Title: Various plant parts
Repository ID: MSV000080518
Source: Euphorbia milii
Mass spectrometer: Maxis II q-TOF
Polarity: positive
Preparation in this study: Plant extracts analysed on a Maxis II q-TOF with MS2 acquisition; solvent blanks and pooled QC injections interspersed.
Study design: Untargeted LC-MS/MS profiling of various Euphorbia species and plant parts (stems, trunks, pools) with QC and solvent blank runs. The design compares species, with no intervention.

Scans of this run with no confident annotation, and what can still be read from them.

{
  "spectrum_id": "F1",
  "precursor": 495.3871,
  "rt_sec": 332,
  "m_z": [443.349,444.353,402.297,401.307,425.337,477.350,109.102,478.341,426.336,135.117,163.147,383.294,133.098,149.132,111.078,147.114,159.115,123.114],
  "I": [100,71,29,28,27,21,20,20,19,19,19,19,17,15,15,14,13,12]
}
Small ions: 109.102 C8H13+. No formula scored well. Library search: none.

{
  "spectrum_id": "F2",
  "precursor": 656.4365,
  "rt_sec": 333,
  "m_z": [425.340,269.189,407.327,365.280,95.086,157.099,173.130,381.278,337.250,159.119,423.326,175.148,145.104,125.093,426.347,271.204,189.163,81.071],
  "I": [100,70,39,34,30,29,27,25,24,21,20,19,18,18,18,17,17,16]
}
Small ions: 95.086 C7H11+, 81.071 C6H9+. No formula scored well. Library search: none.

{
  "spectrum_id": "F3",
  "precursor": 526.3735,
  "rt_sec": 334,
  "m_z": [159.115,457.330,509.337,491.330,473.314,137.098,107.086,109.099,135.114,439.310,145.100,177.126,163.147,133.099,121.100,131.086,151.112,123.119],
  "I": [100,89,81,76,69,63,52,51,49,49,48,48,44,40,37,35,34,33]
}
Small ions: 107.086 C8H11+. Formula candidates: C27H53NNaO7+ 0.09. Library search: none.

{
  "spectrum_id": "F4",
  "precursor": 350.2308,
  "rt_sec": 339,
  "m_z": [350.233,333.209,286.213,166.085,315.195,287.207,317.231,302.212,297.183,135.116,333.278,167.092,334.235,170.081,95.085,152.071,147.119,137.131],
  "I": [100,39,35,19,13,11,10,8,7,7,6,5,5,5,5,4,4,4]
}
Losses from the precursor: H2O + NH3 to 315.195, CH2O2 + H2O to 286.213. Tentative composition C20H32NO4+.

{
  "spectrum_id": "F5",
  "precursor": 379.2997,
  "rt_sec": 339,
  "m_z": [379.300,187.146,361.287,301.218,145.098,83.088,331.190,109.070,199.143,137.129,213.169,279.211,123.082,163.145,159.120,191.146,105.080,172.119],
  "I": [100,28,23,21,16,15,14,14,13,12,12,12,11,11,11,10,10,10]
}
Losses from the precursor: H2O to 361.287. Small ions: 123.082 C8H11O+. Formula candidates: C22H39N2O3+ 0.41. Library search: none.

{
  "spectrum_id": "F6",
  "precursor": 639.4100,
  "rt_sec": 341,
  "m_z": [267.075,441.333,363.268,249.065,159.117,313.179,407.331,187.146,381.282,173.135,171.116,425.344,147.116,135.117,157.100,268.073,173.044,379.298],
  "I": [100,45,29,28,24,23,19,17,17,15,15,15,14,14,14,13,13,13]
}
Tentative composition C35H59O10+.

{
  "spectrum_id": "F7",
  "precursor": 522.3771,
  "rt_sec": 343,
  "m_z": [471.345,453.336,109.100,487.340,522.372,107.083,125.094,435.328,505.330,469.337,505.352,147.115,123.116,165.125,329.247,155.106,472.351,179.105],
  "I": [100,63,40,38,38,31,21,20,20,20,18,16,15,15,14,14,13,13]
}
Losses from the precursor: NH3 to 505.352, H2O + NH3 to 487.340. Tentative composition C30H52NO6+.

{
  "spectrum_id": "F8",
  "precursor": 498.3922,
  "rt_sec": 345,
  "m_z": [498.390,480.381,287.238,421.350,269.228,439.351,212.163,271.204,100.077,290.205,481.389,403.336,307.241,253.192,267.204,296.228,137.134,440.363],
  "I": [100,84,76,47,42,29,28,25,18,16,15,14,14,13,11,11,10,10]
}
Losses from the precursor: H2O to 480.381. Tentative composition C32H52NO3+. Another ion of the same compound would help confirm this.

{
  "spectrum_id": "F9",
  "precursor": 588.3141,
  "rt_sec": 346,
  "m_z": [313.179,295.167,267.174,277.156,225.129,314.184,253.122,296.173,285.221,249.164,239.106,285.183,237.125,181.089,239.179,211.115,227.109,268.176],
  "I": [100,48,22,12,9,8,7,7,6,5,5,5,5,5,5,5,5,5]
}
Tentative composition C32H46NO9+.

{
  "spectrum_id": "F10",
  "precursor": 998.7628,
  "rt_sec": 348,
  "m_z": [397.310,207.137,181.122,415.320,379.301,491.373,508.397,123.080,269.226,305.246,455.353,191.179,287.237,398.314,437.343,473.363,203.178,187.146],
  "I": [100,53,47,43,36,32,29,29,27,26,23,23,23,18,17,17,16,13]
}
No formula scored well. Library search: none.

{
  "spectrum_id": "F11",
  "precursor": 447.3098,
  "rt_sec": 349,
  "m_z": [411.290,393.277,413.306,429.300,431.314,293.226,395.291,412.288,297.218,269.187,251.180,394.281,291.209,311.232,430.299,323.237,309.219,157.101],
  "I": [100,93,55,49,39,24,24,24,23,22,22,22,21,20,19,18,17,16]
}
Losses from the precursor: H2O to 429.300, 2 H2O to 411.290, 3 H2O to 393.277. Tentative composition C27H43O5+.
Candidates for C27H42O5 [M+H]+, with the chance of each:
0.15 CC(CCC(=O)O)C1CCC2(C)C3C(=O)CC4C(C)(C)C(O)CCC4(C)C3C(=O)CC12C
0.85 none of these

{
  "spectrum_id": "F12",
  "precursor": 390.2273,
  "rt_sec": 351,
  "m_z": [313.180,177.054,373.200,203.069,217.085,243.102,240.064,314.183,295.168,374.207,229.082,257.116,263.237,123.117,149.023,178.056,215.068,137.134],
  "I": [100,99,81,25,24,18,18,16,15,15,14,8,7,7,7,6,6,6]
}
Losses from the precursor: NH3 to 373.200. Tentative composition C22H32NO5+.

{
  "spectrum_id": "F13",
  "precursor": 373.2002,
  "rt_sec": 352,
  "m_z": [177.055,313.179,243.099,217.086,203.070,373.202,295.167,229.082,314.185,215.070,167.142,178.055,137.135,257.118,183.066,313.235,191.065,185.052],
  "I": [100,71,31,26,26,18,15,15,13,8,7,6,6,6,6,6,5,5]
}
Losses from the precursor: C2H4O2 to 313.179. C22H29O5+; most likely C22H28O5 as [M+H]+. No structure assigned.

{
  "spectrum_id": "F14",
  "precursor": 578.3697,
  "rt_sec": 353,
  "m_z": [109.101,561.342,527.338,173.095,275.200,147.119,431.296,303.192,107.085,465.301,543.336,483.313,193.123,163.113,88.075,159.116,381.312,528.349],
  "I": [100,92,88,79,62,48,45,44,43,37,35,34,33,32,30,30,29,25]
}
Losses from the precursor: NH3 to 561.342, H2O + NH3 to 543.336. Small ions: 88.075 C4H10NO+. Formula candidates: C32H52NO8+ 0.60. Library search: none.

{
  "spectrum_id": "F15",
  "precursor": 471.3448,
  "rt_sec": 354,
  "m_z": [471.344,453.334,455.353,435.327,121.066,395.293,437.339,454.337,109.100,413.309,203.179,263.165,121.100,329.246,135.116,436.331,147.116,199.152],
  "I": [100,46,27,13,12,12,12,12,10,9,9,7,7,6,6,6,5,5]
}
Losses from the precursor: H2O to 453.334, 2 H2O to 435.327. Tentative composition C30H47O4+.

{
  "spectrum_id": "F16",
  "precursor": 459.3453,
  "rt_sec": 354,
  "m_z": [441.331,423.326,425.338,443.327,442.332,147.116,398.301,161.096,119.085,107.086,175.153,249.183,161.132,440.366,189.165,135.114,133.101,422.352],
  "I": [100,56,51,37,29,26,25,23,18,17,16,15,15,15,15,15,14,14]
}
Losses from the precursor: H2O to 441.331, 2 H2O to 423.326. Tentative composition C29H47O4+.

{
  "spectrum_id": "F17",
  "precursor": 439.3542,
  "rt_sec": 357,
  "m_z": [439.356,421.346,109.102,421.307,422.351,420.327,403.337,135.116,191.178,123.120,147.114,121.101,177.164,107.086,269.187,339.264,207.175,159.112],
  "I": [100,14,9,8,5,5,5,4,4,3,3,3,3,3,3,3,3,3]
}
Losses from the precursor: H2O to 421.346. Tentative composition C30H47O2+.

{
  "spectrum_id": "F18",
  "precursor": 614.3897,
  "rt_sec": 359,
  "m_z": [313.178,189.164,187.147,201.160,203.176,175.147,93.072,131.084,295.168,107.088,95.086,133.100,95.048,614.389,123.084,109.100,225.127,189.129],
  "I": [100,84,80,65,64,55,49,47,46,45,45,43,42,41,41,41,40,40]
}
Tentative composition C32H56NO10+.

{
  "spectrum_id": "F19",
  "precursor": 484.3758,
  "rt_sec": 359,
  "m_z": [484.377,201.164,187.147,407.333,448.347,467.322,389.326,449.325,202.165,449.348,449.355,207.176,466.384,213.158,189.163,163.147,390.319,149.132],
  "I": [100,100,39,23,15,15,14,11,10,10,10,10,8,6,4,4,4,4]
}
Tentative composition C31H50NO3+. Another ion of the same compound would help confirm this.

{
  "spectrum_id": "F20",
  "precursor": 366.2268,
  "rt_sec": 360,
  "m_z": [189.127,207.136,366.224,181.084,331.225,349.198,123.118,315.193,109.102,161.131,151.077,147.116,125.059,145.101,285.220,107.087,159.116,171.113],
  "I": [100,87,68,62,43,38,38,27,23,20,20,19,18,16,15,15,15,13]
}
Losses from the precursor: NH3 to 349.198. Tentative composition C20H32NO5+.

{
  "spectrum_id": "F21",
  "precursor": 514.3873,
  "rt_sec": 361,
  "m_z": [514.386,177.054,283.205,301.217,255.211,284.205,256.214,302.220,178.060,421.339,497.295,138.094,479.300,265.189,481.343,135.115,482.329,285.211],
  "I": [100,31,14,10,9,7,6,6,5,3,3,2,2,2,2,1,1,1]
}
Tentative composition C32H52NO4+. Another ion of the same compound would help confirm this.

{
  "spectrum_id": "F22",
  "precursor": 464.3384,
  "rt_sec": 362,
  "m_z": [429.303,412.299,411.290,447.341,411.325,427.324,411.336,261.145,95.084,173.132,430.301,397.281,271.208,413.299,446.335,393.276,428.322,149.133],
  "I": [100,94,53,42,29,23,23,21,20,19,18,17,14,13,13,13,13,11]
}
Losses from the precursor: H2O + NH3 to 429.303. Tentative composition C27H46NO5+.

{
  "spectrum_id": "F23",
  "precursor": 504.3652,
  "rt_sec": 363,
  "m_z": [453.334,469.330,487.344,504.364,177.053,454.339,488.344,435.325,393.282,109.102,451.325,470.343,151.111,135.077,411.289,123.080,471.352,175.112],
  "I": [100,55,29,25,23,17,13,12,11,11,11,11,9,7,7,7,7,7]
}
Losses from the precursor: H2O + NH3 to 469.330. C30H50NO5+; most likely C30H46O5 as [M+NH4]+. No structure assigned. This scan alone may not settle the call.

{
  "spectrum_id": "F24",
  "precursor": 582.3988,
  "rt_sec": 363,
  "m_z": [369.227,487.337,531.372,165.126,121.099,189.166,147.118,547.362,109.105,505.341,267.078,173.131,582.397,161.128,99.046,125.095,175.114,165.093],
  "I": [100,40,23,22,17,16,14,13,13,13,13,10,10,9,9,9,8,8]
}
Losses from the precursor: H2O + NH3 to 547.362. No formula scored well. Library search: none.

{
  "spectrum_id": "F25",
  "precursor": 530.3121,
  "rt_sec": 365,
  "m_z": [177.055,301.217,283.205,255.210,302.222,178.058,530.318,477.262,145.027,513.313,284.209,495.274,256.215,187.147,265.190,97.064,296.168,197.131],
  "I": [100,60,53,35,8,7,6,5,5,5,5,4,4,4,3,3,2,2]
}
Tentative composition C30H44NO7+.
